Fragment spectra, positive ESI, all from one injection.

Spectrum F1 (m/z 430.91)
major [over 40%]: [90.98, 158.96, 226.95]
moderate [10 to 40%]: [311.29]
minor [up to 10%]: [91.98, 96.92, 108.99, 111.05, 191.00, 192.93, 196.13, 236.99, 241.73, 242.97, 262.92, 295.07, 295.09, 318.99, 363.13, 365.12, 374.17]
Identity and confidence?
Likely inorganic or metal-containing ion. (p = 0.80). Retention time: 7.3 min.

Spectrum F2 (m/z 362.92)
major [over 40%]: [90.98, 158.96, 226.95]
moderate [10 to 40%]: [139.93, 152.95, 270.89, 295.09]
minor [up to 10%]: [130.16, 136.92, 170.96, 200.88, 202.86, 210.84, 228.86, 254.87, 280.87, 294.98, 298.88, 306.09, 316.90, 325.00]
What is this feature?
Likely inorganic or metal-containing ion. (p = 0.80). Retention time: 7.3 min.

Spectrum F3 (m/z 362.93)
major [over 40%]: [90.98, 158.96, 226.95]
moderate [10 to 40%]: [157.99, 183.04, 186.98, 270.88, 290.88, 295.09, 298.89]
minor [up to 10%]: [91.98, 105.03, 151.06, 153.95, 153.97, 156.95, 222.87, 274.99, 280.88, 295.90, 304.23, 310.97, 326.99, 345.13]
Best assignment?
Likely inorganic or metal-containing ion. A better scan would help confirm this. (p = 0.59). Retention time: 7.4 min.

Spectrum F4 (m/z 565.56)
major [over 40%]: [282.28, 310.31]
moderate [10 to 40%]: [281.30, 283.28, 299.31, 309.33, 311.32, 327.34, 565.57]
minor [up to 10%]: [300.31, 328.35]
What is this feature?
Likely N-[2-(hexadecanoylamino)ethyl]octadecanamide, CCCCCCCCCCCCCCCCCC(=O)NCCNC(=O)CCCCCCCCCCCCCCC or a close isomer (C36H72N2O2, [M+H]+). Likely class: Fatty Acyls. (p = 0.73). Retention time: 5.7 min.
Possible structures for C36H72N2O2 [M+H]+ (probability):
- 0.73 N-[2-(hexadecanoylamino)ethyl]octadecanamide, CCCCCCCCCCCCCCCCCC(=O)NCCNC(=O)CCCCCCCCCCCCCCC
- 0.27 none of these

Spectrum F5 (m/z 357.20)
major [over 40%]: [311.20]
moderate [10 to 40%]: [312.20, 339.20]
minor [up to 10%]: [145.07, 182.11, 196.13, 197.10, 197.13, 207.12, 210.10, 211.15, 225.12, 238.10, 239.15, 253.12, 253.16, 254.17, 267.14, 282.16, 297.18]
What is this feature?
C22H29O4+; most likely C22H28O4 as [M+H]+. No structure assigned. (p = 0.74). Retention time: 3.9 min.

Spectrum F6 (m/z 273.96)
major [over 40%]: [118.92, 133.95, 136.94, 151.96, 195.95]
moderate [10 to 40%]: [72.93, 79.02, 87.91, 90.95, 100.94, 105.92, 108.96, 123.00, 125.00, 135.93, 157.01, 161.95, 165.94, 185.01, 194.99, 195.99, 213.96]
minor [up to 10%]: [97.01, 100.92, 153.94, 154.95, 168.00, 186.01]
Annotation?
Likely inorganic or metal-containing ion. (p = 0.80). Retention time: 8.1 min.

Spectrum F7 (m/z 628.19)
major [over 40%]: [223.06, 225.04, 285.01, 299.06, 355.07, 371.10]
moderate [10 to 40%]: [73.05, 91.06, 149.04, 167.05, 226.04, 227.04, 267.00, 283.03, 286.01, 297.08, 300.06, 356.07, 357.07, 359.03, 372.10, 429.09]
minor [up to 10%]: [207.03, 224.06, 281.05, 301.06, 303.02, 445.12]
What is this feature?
Likely siloxane background ion. (p = 0.95). Retention time: 5.1 min.

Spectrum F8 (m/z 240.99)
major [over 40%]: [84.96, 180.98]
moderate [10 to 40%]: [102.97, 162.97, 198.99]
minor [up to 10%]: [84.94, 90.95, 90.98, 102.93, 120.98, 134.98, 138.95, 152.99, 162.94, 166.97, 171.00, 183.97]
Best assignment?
Likely inorganic or metal-containing ion. (p = 0.80). Retention time: 8.1 min.

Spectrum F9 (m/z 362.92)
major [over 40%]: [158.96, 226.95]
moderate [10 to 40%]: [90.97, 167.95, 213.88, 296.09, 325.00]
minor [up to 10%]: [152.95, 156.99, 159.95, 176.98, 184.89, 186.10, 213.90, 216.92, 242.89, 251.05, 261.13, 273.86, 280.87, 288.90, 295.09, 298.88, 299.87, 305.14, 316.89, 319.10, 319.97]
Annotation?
Likely inorganic or metal-containing ion. A better scan would help confirm this. (p = 0.70). Retention time: 7.3 min.

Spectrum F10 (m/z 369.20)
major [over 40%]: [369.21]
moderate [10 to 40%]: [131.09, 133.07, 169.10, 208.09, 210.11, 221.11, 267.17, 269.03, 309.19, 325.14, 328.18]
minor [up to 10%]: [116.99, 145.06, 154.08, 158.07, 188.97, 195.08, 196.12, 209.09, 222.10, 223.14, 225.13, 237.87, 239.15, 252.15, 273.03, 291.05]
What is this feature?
Best ion formula, uncertain: C21H30NaO4+. Another ion of the same compound would help confirm this. Retention time: 4.2 min.

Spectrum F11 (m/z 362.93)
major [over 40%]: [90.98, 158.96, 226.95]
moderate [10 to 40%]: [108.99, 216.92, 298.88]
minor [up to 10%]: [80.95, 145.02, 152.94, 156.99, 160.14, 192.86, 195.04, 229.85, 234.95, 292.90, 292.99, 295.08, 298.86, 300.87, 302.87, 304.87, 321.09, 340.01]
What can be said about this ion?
Likely inorganic or metal-containing ion. (p = 0.80). Retention time: 7.6 min.

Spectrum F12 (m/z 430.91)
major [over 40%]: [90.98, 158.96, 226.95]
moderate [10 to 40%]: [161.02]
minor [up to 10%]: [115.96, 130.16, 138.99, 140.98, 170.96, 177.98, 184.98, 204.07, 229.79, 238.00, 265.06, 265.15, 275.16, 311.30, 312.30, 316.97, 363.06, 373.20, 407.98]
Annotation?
Likely inorganic or metal-containing ion. (p = 0.80). Retention time: 7.4 min.

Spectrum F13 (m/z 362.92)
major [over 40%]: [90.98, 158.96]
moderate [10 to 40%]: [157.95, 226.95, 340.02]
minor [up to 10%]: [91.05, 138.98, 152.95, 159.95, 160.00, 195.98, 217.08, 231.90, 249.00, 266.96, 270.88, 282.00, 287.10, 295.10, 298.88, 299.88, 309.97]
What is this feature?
Likely inorganic or metal-containing ion. (p = 0.80). Retention time: 7.3 min.

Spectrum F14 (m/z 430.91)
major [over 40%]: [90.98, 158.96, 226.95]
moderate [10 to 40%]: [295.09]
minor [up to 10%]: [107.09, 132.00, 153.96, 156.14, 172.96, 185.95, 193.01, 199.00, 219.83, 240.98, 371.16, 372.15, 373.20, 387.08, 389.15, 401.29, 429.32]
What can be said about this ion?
Likely inorganic or metal-containing ion. (p = 0.80). Retention time: 7.3 min.

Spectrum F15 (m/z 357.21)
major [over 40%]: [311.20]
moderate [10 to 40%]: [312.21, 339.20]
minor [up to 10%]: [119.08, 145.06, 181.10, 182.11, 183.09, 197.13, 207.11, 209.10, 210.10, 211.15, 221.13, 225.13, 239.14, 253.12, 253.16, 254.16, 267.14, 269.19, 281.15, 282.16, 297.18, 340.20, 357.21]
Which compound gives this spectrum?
C22H29O4+; most likely C22H28O4 as [M+H]+. No structure assigned. (p = 0.74). Retention time: 3.9 min.

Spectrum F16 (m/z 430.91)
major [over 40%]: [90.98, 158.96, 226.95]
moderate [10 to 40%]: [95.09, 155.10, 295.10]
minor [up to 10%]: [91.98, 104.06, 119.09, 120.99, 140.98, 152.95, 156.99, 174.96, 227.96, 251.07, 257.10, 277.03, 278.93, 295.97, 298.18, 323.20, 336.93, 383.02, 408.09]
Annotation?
Likely inorganic or metal-containing ion. (p = 0.80). Retention time: 7.4 min.

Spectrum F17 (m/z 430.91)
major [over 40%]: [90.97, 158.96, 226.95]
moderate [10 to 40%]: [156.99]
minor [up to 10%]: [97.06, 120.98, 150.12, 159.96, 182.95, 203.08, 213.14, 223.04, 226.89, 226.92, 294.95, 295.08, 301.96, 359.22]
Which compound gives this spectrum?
Likely inorganic or metal-containing ion. (p = 0.80). Retention time: 7.5 min.

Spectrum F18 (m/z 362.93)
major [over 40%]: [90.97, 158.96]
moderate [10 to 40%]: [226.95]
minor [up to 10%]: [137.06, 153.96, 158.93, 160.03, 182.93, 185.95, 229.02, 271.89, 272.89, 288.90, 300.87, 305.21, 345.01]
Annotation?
Likely inorganic or metal-containing ion. (p = 0.80). Retention time: 7.6 min.

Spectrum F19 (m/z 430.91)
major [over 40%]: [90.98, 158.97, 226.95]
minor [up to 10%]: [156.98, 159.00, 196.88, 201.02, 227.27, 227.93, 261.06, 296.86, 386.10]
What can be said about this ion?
Likely inorganic or metal-containing ion. (p = 0.80). Retention time: 7.7 min.

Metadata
Mass spectrometer: Maxis II HD Bruker q-TOF
Run details: run type: standard
Study: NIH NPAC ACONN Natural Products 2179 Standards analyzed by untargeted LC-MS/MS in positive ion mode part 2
